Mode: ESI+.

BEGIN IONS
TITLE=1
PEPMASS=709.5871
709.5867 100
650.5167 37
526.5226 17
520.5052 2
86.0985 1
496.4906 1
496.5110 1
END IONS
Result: Formula candidates: C45H77N2O4+ (score 0.09, explains 92%). Mass differences fit C3H9N to 650.5167. Observed at 5.8 min.

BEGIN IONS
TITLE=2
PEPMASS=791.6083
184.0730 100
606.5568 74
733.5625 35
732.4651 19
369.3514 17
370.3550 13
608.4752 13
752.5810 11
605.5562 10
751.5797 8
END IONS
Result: Tentative composition C46H84N2O6P+. Observed at 6.0 min.
Peaks:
751.5797 C43H80N2O6P+ (C3H4 lost)
733.5625 C43H78N2O5P+ (C3H6O lost)
606.5568 C35H77NO4P+
184.0730 C5H15NO4P+

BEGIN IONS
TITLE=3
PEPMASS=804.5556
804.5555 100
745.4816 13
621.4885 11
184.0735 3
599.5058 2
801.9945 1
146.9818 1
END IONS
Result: C44H80NNaO8P+; most likely C44H80NO8P as [M+Na]+. No structure assigned. Class: Glycerophospholipids. Observed at 6.0 min.
Peaks:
804.5555 C44H80NNaO8P+ precursor
745.4816 C41H71NaO8P+ (C3H9N lost)
146.9818 C2H5NaO4P+

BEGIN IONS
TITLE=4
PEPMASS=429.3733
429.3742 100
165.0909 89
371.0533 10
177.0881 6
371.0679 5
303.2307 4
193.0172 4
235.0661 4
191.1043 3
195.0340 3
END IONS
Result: C29H49O2+; most likely C29H48O2 as [M+H]+. No structure assigned. Class: Prenol lipids. Observed at 6.0 min.
Peaks:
429.3742 C29H49O2+ precursor
303.2307 C20H31O2+
165.0909 C10H13O2+
Possible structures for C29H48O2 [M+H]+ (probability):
Cc1c(C)c2c(c(C)c1O)CCC(C)(C=CCC(C)CCCC(C)CCCC(C)C)O2: 25%
C=C(C)C(CCC(C)CCCC(C)C)CCC1(C)CCc2c(C)c(O)c(C)c(C)c2O1: 3%
not listed: 72%

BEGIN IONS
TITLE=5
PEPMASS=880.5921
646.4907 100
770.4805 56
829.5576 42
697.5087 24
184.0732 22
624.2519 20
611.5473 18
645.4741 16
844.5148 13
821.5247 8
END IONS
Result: Composition C45H87NO13P+; not identified further. Class: Glycerophospholipids. A better scan would help confirm this. Observed at 6.0 min.
Peaks:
821.5247 C42H78O13P+ (C3H9N lost)
770.4805 C37H73NO13P+
646.4907 C35H68NO9+
645.4741 C32H70O10P+
184.0732 C5H15NO4P+

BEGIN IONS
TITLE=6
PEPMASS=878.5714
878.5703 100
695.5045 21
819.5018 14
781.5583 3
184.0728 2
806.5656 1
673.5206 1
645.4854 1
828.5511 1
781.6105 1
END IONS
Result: Tentative composition C50H82NNaO8P+. Observed at 6.1 min.
Peaks:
878.5703 C50H82NNaO8P+ precursor
819.5018 C47H73NaO8P+ (C3H9N lost)

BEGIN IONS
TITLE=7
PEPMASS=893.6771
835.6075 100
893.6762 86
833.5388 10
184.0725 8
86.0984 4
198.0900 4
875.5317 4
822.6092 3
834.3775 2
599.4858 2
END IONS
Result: C51H94N2O8P+; most likely C51H90NO8P as [M+NH4]+. No structure assigned. Observed at 6.5 min.
Peaks:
893.6762 C51H94N2O8P+ precursor
198.0900 C6H17NO4P+
184.0725 C5H15NO4P+

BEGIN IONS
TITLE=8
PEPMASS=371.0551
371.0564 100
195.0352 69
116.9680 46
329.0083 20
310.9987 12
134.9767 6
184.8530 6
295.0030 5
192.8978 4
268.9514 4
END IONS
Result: Reads as metal adduct ion. Observed at 6.6 min.

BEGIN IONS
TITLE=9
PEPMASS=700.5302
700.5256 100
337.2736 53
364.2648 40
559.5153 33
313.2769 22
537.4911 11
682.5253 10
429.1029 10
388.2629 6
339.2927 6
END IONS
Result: A weak lead: PE O-34:3, C39H74NO7P, [M+H]+. Observed at 6.8 min.
Peaks:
700.5256 C39H75NO7P+ precursor
537.4911 C34H65O4+
388.2629 C20H39NO4P+
337.2736 C21H37O3+

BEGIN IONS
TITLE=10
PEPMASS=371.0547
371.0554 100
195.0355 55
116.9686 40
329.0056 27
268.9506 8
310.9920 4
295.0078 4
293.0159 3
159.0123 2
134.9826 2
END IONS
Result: Reads as metal adduct ion. Observed at 7.0 min.

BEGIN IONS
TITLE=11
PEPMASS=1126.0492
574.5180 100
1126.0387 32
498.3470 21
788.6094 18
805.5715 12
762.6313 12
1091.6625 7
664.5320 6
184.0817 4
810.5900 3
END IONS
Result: Tentative composition C70H138N2NaO6+. Another ion of the same compound would help confirm this. Observed at 7.2 min.

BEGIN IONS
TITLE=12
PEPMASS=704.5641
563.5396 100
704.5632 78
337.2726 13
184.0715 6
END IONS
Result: Tentative composition C39H79NO7P+. Class: Glycerophospholipids. Observed at 7.3 min.
Peaks:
704.5632 C39H79NO7P+ precursor
563.5396 C37H71O3+
337.2726 C21H37O3+

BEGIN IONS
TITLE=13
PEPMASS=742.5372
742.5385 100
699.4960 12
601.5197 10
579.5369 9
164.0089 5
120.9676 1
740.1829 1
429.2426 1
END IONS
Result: A weak lead: PE 34:0, C39H78NO8P, [M+Na]+. Observed at 7.3 min.
Peaks:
742.5385 C39H78NNaO8P+ precursor
699.4960 C37H73NaO8P+ (C2H5N lost)
601.5197 C37H70NaO4+
164.0089 C2H8NNaO4P+
120.9676 C2H2O4P+

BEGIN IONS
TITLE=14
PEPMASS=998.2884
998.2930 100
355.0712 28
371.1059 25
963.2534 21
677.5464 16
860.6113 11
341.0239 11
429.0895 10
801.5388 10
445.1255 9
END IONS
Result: Reads as siloxane background ion. Observed at 7.3 min.

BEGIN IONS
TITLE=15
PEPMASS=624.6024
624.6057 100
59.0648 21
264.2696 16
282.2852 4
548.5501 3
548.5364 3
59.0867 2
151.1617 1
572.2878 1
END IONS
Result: Reads as inorganic or metal-containing ion. A better scan would help confirm this. Observed at 7.4 min.

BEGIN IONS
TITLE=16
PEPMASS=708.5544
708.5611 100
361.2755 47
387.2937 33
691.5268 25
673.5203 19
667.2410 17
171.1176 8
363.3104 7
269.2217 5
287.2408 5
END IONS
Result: Tentative composition C45H74NO5+. A better scan would help confirm this. Observed at 7.4 min.
Peaks:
708.5611 C45H74NO5+ precursor
691.5268 C45H71O5+ (NH3 lost)
673.5203 C45H69O4+ (H2O + NH3 lost)
363.3104 C20H43O5+
361.2755 C23H37O3+
171.1176 C13H15+

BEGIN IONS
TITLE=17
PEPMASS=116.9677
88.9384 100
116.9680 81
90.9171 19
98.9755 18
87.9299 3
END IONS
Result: Reads as inorganic or metal-containing ion. Observed at 7.5 min.

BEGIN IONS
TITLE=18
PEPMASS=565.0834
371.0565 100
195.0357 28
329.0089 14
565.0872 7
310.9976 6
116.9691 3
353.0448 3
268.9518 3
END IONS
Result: Formula candidates: C16H27N2O16P2+ (score 0.23, explains 94%). Observed at 7.5 min.

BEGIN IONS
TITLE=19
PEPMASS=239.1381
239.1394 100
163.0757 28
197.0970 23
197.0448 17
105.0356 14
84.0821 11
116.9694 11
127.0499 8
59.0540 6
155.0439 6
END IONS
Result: Low-mass fragments fit 84.0821 C5H10N+. Possible markers: 84.0821 (lysine or pipecolate immonium). Observed at 7.5 min.

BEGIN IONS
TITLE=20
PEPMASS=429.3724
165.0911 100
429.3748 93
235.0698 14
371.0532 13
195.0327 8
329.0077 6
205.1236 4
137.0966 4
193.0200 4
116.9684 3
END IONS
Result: C29H49O2+; most likely C29H48O2 as [M+H]+. No structure assigned. Class: Prenol lipids. Observed at 7.5 min.
Peaks:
429.3748 C29H49O2+ precursor
205.1236 C13H17O2+
165.0911 C10H13O2+
137.0966 C9H13O+
Possible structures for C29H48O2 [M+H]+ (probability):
Cc1c(C)c2c(c(C)c1O)CCC(C)(C=CCC(C)CCCC(C)CCCC(C)C)O2: 25%
C=C(C)C(CCC(C)CCCC(C)C)CCC1(C)CCc2c(C)c(O)c(C)c(C)c2O1: 3%
not listed: 72%

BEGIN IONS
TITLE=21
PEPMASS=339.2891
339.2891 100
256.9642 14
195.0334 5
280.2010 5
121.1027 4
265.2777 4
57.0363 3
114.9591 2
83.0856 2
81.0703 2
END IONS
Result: Tentative composition C21H39O3+. Possibly formed in the source. Observed at 7.6 min.

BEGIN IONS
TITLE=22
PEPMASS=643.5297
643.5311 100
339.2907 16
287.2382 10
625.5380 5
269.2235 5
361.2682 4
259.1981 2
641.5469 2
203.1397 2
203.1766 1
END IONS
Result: Tentative composition C41H71O5+. Observed at 7.6 min.
Peaks:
643.5311 C41H71O5+ precursor
339.2907 C21H39O3+
287.2382 C20H31O+

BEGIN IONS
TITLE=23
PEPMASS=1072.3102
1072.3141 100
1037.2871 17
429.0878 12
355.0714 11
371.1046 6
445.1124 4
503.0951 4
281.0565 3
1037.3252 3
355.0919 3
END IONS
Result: Reads as siloxane background ion. Observed at 7.7 min.

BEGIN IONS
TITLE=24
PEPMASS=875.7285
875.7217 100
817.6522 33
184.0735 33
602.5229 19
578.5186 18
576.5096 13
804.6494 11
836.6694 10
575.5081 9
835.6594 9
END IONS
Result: Tentative composition C49H100N2O8P+. Observed at 7.7 min.
Peaks:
875.7217 C49H100N2O8P+ precursor
804.6494 C45H91NO8P+ (C4H9N lost)
578.5186 C36H68NO4+
576.5096 C33H71NO4P+
184.0735 C5H15NO4P+

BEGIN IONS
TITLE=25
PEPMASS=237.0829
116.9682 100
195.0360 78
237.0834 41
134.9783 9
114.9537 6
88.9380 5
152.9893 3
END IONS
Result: Probably not a sample metabolite as such: calcium adduct ion, CaC8H21O3S+. Observed at 7.8 min.

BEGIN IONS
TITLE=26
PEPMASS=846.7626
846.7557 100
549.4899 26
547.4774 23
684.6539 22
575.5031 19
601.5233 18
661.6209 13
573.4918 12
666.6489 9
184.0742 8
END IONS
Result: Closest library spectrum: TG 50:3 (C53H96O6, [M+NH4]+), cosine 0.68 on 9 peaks; too weak to name it. Observed at 8.0 min.

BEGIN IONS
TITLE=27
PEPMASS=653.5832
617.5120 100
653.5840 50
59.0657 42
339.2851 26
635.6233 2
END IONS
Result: Tentative composition C42H78NaO3+. Another ion of the same compound would help confirm this. Observed at 8.0 min.

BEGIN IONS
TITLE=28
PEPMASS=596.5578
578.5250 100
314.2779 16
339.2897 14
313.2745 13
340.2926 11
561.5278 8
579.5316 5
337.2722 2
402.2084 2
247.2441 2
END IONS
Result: Formula candidates: C37H74NO4+ (score 0.42, explains 70%). Observed at 8.0 min.

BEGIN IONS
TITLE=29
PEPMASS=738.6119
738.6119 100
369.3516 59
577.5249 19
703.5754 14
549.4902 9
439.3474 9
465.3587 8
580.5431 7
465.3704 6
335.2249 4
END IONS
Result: Mass differences fit H2O + NH3 to 703.5754. Observed at 8.0 min.

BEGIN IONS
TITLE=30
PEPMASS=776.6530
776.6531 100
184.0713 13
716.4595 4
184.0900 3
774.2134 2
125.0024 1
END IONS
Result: Composition C44H91NO7P+; not identified further. Observed at 8.1 min.

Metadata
Study organism: Homo sapiens/Rattus norvegicus
Method: QTOF positive mode
Project: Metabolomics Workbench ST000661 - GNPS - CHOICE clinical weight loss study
